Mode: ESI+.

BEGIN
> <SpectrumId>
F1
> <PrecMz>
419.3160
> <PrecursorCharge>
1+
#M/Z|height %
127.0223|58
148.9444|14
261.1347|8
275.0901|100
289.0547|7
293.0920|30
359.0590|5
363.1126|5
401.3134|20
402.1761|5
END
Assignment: Tentative composition C26H43O4+. This scan alone may not settle the call. Some main peaks are unassigned, so the spectrum may be mixed. Observed at 83.4 min.

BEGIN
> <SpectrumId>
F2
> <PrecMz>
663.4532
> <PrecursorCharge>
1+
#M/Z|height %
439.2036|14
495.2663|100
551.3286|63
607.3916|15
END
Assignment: [M+H]+ of C42H63O4P, probably Tris(2,4-di-tert-butylphenyl)phosphate, CC(C)(C)c1ccc(OP(=O)(Oc2ccc(C(C)(C)C)cc2C(C)(C)C)Oc2ccc(C(C)(C)C)cc2C(C)(C)C)c(C(C)(C)C)c1. Likely class: Organic phosphoric acids and derivatives. Confidence 0.80. Observed at 83.2 min.
Ranked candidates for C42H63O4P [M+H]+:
  Tris(2,4-di-tert-butylphenyl)phosphate, CC(C)(C)c1ccc(OP(=O)(Oc2ccc(C(C)(C)C)cc2C(C)(C)C)Oc2ccc(C(C)(C)C)cc2C(C)(C)C)c(C(C)(C)C)c1 (80%)
  tris(3,5-ditert-butylphenyl) phosphate, CC(C)(C)c1cc(OP(=O)(Oc2cc(C(C)(C)C)cc(C(C)(C)C)c2)Oc2cc(C(C)(C)C)cc(C(C)(C)C)c2)cc(C(C)(C)C)c1 (4%)
  something else (16%)
Annotated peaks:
  439.2036 C26H32O4P+
  495.2663 C30H40O4P+
  551.3286 C34H48O4P+
  607.3916 C38H56O4P+ (C4H8 lost)

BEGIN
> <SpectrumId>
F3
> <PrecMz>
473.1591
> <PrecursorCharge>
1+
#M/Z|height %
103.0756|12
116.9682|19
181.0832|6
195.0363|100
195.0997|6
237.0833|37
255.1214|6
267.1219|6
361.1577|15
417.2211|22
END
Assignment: Small ions: 103.0756 C5H11O2+. Observed at 82.6 min.

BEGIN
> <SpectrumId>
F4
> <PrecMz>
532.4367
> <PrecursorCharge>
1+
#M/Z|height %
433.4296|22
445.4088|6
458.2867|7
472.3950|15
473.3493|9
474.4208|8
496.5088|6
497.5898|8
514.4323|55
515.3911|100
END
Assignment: Tentative composition C33H58NO4+. Observed at 83.7 min.

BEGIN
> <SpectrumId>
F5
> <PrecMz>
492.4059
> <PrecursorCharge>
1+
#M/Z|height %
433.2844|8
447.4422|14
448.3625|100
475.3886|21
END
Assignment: Tentative composition C30H54NO4+. This scan alone may not settle the call. Some main peaks are unassigned, so the spectrum may be mixed. Observed at 84.7 min.

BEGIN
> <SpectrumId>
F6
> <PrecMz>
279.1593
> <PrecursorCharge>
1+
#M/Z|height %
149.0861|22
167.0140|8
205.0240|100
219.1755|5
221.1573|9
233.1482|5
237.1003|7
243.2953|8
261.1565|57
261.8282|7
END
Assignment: Ion formula C16H23O4+; adduct and structure open. This scan alone may not settle the call. Some main peaks are unassigned, so the spectrum may be mixed. Observed at 84.0 min.

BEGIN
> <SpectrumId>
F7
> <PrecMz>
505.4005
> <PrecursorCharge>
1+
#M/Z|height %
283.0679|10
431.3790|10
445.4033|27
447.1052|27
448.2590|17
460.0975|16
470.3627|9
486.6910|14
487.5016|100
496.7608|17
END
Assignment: Tentative composition C30H53N2O4+. This scan alone may not settle the call. Some main peaks are unassigned, so the spectrum may be mixed. Observed at 83.1 min.

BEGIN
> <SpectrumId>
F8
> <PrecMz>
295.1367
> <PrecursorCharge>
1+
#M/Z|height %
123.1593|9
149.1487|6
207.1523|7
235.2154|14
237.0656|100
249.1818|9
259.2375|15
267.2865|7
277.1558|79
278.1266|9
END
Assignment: Likely siloxane background ion. This scan alone may not settle the call. Confidence 0.93. Observed at 84.0 min.

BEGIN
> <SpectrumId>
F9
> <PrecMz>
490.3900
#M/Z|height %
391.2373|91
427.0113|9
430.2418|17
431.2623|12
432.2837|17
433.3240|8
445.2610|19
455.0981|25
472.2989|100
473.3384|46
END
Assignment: Tentative composition C30H52NO4+. This scan alone may not settle the call. Some main peaks are unassigned, so the spectrum may be mixed. Observed at 82.7 min.

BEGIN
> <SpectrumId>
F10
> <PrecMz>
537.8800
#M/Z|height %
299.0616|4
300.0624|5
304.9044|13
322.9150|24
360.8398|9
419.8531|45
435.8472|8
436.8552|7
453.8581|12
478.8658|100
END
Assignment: Likely inorganic or metal-containing ion. Confidence 0.80. Observed at 82.7 min.

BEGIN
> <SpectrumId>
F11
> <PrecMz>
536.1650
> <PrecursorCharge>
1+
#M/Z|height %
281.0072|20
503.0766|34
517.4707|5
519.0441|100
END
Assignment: Likely siloxane background ion. This scan alone may not settle the call. Confidence 0.93. Observed at 83.1 min.

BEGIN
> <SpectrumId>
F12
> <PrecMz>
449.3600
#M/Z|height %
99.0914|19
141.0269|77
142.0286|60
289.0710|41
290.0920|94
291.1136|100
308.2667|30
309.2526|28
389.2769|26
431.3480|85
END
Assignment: Small ions: 99.0914 C5H11N2+. Observed at 84.5 min.

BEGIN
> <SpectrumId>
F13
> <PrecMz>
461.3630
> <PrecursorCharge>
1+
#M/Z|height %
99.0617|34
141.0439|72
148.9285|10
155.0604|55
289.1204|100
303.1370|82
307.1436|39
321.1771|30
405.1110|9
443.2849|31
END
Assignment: Ion formula C29H49O4+; adduct and structure open. This scan alone may not settle the call. Some main peaks are unassigned, so the spectrum may be mixed. Observed at 83.6 min.

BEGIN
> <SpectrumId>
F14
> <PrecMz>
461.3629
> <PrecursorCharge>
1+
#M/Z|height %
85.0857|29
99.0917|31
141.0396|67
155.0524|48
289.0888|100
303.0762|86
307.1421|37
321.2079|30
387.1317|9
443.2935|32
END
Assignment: Ion formula C29H49O4+; adduct and structure open. This scan alone may not settle the call. Some main peaks are unassigned, so the spectrum may be mixed. Observed at 84.6 min.

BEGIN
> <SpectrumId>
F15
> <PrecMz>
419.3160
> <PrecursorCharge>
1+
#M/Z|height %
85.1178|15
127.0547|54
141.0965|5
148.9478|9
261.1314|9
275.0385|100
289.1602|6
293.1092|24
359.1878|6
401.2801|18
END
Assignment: Tentative composition C26H43O4+. This scan alone may not settle the call. Some main peaks are unassigned, so the spectrum may be mixed. Observed at 84.4 min.

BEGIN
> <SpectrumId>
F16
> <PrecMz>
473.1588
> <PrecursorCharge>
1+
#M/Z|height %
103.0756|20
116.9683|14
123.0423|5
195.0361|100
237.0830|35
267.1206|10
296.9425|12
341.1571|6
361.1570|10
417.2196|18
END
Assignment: Small ions: 103.0756 C5H11O2+. Observed at 84.6 min.

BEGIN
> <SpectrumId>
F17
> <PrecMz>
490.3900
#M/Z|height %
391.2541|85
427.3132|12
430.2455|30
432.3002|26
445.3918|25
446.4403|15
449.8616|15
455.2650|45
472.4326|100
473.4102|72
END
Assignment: Tentative composition C30H52NO4+. Some main peaks are unassigned, so the spectrum may be mixed. Observed at 83.8 min.

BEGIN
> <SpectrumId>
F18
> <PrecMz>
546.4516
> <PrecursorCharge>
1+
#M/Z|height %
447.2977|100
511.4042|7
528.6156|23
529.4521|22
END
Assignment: Tentative composition C34H60NO4+. This scan alone may not settle the call. Some main peaks are unassigned, so the spectrum may be mixed. Observed at 83.6 min.

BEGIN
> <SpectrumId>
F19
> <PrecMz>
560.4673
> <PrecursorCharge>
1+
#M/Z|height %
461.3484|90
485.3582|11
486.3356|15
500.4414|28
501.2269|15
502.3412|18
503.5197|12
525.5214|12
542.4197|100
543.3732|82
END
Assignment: Ion formula C35H62NO4+; adduct and structure open. This scan alone may not settle the call. Observed at 84.6 min.

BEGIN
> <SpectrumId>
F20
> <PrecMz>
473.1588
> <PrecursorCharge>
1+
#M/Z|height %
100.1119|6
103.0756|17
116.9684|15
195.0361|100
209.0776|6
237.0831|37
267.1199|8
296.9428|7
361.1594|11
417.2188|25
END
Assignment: Small ions: 103.0756 C5H11O2+, 100.1119 C6H14N+. Observed at 83.6 min.

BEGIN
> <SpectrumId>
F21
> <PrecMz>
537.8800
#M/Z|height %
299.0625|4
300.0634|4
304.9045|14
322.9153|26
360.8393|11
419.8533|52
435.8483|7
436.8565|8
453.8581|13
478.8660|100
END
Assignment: Likely inorganic or metal-containing ion. Confidence 0.80. Observed at 83.9 min.

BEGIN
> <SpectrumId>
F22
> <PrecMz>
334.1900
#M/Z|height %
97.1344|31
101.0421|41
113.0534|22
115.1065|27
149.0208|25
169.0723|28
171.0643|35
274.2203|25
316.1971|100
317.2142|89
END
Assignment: Unknown. Observed at 83.4 min.

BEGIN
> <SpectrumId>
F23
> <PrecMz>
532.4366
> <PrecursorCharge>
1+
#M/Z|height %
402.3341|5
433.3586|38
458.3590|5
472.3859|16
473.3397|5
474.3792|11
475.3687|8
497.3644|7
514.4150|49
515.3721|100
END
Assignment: Tentative composition C33H58NO4+. This scan alone may not settle the call. Some main peaks are unassigned, so the spectrum may be mixed. Observed at 82.7 min.

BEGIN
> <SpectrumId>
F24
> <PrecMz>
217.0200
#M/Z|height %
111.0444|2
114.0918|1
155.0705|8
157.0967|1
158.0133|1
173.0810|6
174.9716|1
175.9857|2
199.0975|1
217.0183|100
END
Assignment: Unknown. Observed at 82.9 min.

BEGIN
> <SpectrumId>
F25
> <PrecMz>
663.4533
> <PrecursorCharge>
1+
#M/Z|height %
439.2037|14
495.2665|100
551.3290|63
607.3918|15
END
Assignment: [M+H]+ of C42H63O4P, probably Tris(2,4-di-tert-butylphenyl)phosphate, CC(C)(C)c1ccc(OP(=O)(Oc2ccc(C(C)(C)C)cc2C(C)(C)C)Oc2ccc(C(C)(C)C)cc2C(C)(C)C)c(C(C)(C)C)c1. Likely class: Organic phosphoric acids and derivatives. Confidence 0.80. Observed at 84.2 min.
Ranked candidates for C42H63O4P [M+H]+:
  Tris(2,4-di-tert-butylphenyl)phosphate, CC(C)(C)c1ccc(OP(=O)(Oc2ccc(C(C)(C)C)cc2C(C)(C)C)Oc2ccc(C(C)(C)C)cc2C(C)(C)C)c(C(C)(C)C)c1 (80%)
  tris(3,5-ditert-butylphenyl) phosphate, CC(C)(C)c1cc(OP(=O)(Oc2cc(C(C)(C)C)cc(C(C)(C)C)c2)Oc2cc(C(C)(C)C)cc(C(C)(C)C)c2)cc(C(C)(C)C)c1 (4%)
  something else (16%)
Annotated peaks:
  439.2037 C26H32O4P+
  495.2665 C30H40O4P+
  551.3290 C34H48O4P+
  607.3918 C38H56O4P+ (C4H8 lost)

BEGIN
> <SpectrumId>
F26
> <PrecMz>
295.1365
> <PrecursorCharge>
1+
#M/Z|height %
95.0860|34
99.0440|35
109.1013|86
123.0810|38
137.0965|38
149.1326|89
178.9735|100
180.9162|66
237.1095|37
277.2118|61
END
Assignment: Small ions: 149.1326 C11H17+, 137.0965 C9H13O+, 123.0810 C8H11O+, 109.1013 C8H13+, 95.0860 C7H11+. Observed at 83.0 min.

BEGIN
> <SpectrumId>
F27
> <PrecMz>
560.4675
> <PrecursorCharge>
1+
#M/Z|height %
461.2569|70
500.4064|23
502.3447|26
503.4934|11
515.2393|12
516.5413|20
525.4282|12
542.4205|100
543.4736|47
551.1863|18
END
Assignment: Tentative composition C35H62NO4+. This scan alone may not settle the call. Some main peaks are unassigned, so the spectrum may be mixed. Observed at 83.5 min.

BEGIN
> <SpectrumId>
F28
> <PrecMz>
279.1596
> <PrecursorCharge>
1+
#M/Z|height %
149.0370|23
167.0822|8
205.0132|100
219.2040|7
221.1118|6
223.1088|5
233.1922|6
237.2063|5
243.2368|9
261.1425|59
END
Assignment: Tentative composition C16H23O4+. This scan alone may not settle the call. Some main peaks are unassigned, so the spectrum may be mixed. Observed at 82.9 min.

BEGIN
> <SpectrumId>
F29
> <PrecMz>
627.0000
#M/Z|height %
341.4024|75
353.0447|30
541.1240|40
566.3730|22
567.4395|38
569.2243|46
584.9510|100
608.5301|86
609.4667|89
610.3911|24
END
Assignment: Likely inorganic or metal-containing ion. This scan alone may not settle the call. Confidence 0.78. Observed at 83.8 min.

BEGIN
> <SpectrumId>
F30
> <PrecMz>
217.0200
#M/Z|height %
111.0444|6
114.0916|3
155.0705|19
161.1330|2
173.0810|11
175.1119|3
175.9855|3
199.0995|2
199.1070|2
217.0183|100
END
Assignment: Unknown. Observed at 83.9 min.

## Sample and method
Species: Mus musculus
Instrument: LTQ Orbitrap Velos
Preparation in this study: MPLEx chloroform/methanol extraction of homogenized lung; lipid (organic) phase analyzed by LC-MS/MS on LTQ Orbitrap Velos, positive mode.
Sample metadata: material: lung; method: lipidomics LC-MS/MS positive mode, LTQ Orbitrap Velos; time: 4 days
Project: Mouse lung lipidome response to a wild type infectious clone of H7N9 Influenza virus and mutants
Tags: omics, lipidomics, H7N9
MassIVE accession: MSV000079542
